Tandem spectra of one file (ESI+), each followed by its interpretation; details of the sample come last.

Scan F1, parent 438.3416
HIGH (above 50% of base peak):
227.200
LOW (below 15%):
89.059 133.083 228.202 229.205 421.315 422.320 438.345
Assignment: [M+NH4]+ of C22H44O7; probably CCCCCCCCCCCC(=O)OCCOCCOCCOCCOCCO or a near isomer. Class: Fatty Acyls. Estimated probability 0.75. Eluted at 6.3 min.
Fragment ions: 227.200: C14H27O2+; 421.315: C22H45O7+ (NH3 lost); 438.345: C22H48NO7+ precursor
Structure candidates for C22H44O7 [M+NH4]+, most likely first: CCCCCCCCCCCC(=O)OCCOCCOCCOCCOCCO 75%; other 25%

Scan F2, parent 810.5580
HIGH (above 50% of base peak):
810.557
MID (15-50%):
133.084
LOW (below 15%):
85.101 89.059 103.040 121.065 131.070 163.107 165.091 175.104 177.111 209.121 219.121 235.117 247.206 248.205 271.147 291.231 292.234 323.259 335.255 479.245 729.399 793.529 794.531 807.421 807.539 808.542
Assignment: Tentative composition C41H80NO14+. This scan alone may not settle the call. Estimated probability 0.77. Eluted at 6.3 min.
Fragment ions: 85.101: C6H13+; 89.059: C4H9O2+; 121.065: C8H9O+; 131.070: C6H11O3+; 165.091: C10H13O2+; 209.121: C15H15N+•; 235.117: C10H19O6+; 247.206: C17H27O+; 271.147: C21H19+; 291.231: C19H31O2+; 323.259: C20H35O3+; 479.245: C22H39O11+; 793.529: C41H77O14+ (NH3 lost); 810.557: C41H80NO14+ precursor

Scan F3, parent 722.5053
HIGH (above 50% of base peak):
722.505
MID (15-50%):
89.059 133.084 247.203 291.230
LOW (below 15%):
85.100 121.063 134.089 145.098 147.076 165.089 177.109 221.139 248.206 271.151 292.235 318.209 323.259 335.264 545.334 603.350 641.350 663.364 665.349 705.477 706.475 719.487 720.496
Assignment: Tentative composition C37H72NO12+. Eluted at 6.3 min.

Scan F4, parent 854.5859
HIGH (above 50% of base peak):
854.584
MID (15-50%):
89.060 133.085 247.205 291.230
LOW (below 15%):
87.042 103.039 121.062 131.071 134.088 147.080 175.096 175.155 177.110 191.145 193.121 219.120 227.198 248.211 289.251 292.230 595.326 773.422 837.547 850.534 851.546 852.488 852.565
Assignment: Tentatively CCCCCCCCCc1ccc(OCCOCCOCCOCCOCCOCCOCCOCCOCCOCCOCCOCCOCCOCCO)cc1 or a related isomer (C43H80O15, [M+NH4]+). Estimated probability 0.50. Eluted at 6.3 min.
Fragment ions: 89.060: C4H9O2+; 103.039: C4H7O3+; 131.071: C6H11O3+; 147.080: C10H11O+; 175.096: C8H15O4+; 193.121: C12H17O2+; 247.205: C17H27O+; 289.251: C20H33O+; 291.230: C19H31O2+; 854.584: C43H84NO15+ precursor
Structure candidates for C43H80O15 [M+NH4]+, most likely first: CCCCCCCCCc1ccc(OCCOCCOCCOCCOCCOCCOCCOCCOCCOCCOCCOCCOCCOCCO)cc1 41%; CCCCCCC(C)(C)c1ccc(OCCOCCOCCOCCOCCOCCOCCOCCOCCOCCOCCOCCOCCOCCO)cc1 19%; other 40%

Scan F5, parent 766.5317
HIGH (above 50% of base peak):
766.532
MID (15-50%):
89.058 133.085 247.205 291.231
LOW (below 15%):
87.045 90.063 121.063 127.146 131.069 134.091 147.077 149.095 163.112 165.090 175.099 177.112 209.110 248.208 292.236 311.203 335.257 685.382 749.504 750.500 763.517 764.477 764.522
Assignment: Tentative composition C39H76NO13+. Estimated probability 0.59. Eluted at 6.3 min.
Fragment ions: 131.069: C6H11O3+; 149.095: C10H13O+; 163.112: C11H15O+; 165.090: C10H13O2+; 175.099: C11H13NO+•; 247.205: C17H27O+; 291.231: C19H31O2+; 335.257: C21H35O3+; 749.504: C39H73O13+ (NH3 lost); 750.500: C38H72NO13+ (CH4 lost); 766.532: C39H76NO13+ precursor

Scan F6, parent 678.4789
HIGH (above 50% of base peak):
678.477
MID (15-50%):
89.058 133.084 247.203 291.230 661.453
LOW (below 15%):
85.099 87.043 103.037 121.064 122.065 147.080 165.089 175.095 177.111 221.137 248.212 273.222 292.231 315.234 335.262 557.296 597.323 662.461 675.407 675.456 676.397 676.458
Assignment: Ion C35H68NO11+, likely [M+NH4]+ of C35H64O11; structure open. Eluted at 6.4 min.

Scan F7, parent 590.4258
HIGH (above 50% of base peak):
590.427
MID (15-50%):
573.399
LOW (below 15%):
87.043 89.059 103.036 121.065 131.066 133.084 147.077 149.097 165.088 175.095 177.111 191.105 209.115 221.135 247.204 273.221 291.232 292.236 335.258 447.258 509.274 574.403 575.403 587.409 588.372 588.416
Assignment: Tentatively CCCCCCCCCc1ccc(OCCOCCOCCOCCOCCOCCOCCOCCO)cc1 or a related isomer (C31H56O9, [M+NH4]+). Estimated probability 0.51. Eluted at 6.4 min.
Fragment ions: 87.043: C4H7O2+; 121.065: C8H9O+; 149.097: C10H13O+; 247.204: C17H27O+; 273.221: C19H29O+; 291.232: C19H31O2+; 447.258: C22H39O9+; 573.399: C31H57O9+ (NH3 lost); 590.427: C31H60NO9+ precursor
Structure candidates for C31H56O9 [M+NH4]+, most likely first: CCCCCCC(C)(C)c1ccc(OCCOCCOCCOCCOCCOCCOCCOCCO)cc1 19%; CCCCCCCCCc1ccc(OCCOCCOCCOCCOCCOCCOCCOCCO)cc1 18%; other 63%

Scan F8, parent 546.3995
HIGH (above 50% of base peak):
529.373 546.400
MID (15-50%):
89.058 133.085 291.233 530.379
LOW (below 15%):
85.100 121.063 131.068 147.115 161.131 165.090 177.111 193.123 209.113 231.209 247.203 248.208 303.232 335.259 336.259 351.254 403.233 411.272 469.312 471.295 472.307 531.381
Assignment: Tentatively CCCCCCCCCc1ccc(OCCOCCOCCOCCOCCOCCOCCO)cc1 or a related isomer (C29H52O8, [M+NH4]+). Estimated probability 0.52. Eluted at 6.4 min.
Fragment ions: 85.100: C6H13+; 161.131: C12H17+; 165.090: C10H13O2+; 193.123: C12H17O2+; 231.209: C17H27+; 403.233: C20H35O8+; 529.373: C29H53O8+ (NH3 lost); 546.400: C29H56NO8+ precursor
Structure candidates for C29H52O8 [M+NH4]+, most likely first: CCCCCCC(C)(C)c1ccc(OCCOCCOCCOCCOCCOCCOCCO)cc1 21%; CCCCCCCCCc1ccc(OCCOCCOCCOCCOCCOCCOCCO)cc1 12%; other 67%

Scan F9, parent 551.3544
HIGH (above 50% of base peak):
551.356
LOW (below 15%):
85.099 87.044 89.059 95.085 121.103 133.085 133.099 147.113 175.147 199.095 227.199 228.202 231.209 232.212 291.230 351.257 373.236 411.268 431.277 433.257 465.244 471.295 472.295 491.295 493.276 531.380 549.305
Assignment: Tentative composition C29H52NaO8+. Another ion of the same compound would help confirm this. Estimated probability 0.87. Eluted at 6.4 min.
Fragment ions: 87.044: C4H7O2+; 95.085: C7H11+; 175.147: C13H19+; 227.199: C14H27O2+; 373.236: C21H34NaO4+; 433.257: C23H38NaO6+; 465.244: C23H38NaO8+ (C6H14 lost); 471.295: C25H43O8+ (C4H9Na lost); 491.295: C26H44NaO7+ (C3H8O lost); 493.276: C25H42NaO8+ (C4H10 lost); 551.356: C29H52NaO8+ precursor

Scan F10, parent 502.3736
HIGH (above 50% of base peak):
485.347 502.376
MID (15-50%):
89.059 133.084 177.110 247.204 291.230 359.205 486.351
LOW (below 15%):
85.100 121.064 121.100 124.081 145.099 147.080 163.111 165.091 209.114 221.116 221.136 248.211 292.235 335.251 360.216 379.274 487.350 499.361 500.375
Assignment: Ion C27H52NO7+, likely [M+NH4]+ of C27H48O7; structure open. Estimated probability 0.83. Eluted at 6.4 min.
Fragment ions: 85.100: C6H13+; 121.064: C8H9O+; 165.091: C10H13O2+; 247.204: C17H27O+; 359.205: C18H31O7+; 485.347: C27H49O7+ (NH3 lost)
Structure candidates for C27H48O7 [M+NH4]+, most likely first: CCCCCCC(C)(C)c1ccc(OCCOCCOCCOCCOCCOCCO)cc1 50%; other 50%

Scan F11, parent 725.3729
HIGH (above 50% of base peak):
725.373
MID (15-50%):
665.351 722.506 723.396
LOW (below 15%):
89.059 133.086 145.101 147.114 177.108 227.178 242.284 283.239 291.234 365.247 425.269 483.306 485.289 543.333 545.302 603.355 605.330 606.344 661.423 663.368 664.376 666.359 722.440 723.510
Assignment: Tentative composition C35H58NaO14+. This scan alone may not settle the call. Eluted at 6.4 min.

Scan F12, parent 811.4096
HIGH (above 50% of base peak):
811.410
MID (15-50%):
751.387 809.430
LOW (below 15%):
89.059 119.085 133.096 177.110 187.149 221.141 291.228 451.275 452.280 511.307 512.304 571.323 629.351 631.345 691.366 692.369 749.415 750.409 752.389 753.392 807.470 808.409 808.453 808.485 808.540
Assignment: Tentative composition C41H63O16+. This scan alone may not settle the call. Eluted at 6.5 min.

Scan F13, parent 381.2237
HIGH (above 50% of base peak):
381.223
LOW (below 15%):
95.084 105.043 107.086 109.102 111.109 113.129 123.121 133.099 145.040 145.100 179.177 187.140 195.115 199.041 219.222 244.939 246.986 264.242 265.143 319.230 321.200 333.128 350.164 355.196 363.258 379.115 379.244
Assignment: Composition C19H34NaO6+; not identified further. This scan alone may not settle the call. Eluted at 6.5 min.

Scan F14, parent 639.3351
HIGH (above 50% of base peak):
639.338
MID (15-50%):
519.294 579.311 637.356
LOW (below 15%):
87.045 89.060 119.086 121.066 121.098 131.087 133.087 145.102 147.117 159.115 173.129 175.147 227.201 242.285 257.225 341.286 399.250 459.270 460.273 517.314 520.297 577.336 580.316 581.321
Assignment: Tentative composition C31H52NaO12+. This scan alone may not settle the call. Estimated probability 0.79. Eluted at 6.5 min.
Fragment ions: 87.045: C4H7O2+; 89.060: C4H9O2+; 119.086: C9H11+; 145.102: C11H13+; 147.117: C11H15+; 175.147: C13H19+; 227.201: C14H27O2+; 257.225: C19H29+; 399.250: C23H36NaO4+; 459.270: C25H40NaO6+; 577.336: C30H50NaO9+ (CH2O3 lost); 579.311: C29H48NaO10+ (C2H4O2 lost); 639.338: C31H52NaO12+ precursor

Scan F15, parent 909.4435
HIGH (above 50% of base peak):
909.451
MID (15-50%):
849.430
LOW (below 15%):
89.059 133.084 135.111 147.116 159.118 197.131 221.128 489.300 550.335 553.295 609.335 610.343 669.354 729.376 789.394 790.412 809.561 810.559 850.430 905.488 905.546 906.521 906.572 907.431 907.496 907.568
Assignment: Mass differences fit C6H12O6 to 729.376. Low-mass fragments fit 89.059 C4H9O2+. Possible markers: 89.059 (polyethylene glycol unit). Eluted at 6.5 min.

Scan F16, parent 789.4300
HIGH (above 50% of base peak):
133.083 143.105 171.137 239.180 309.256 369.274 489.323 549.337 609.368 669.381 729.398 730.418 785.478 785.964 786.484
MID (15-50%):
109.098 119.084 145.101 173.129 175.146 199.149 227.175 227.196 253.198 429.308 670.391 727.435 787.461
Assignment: Mass differences fit C6H12O6 to 609.368. Low-mass fragments fit 145.101 C11H13+. Eluted at 6.5 min.

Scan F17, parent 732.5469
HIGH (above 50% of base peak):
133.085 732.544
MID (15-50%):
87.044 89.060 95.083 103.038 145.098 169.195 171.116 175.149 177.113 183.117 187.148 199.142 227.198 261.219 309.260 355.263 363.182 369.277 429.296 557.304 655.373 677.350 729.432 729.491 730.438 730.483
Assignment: Ion C36H78NO13+, likely [M+NH4]+ of C36H74O13; structure open. Eluted at 6.5 min.

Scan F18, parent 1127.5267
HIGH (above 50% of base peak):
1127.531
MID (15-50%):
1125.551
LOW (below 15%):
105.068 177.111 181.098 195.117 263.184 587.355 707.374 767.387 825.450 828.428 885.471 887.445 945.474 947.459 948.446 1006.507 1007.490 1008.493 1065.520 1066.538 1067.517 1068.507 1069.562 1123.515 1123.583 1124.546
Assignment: Mass differences fit C6H12O6 to 947.459. Eluted at 6.5 min.

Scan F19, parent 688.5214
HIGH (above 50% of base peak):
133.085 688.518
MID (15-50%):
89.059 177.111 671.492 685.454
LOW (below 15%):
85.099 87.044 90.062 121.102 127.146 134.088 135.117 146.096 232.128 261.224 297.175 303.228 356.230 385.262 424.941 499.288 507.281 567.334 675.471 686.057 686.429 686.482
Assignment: Ion C34H74NO12+, likely [M+NH4]+ of C34H70O12; structure open. Eluted at 6.5 min.

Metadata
Acquired on: maXis
Study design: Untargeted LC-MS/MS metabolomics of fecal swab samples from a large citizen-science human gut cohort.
This injection: run type: blank
Title: AmericanGut3K dataset
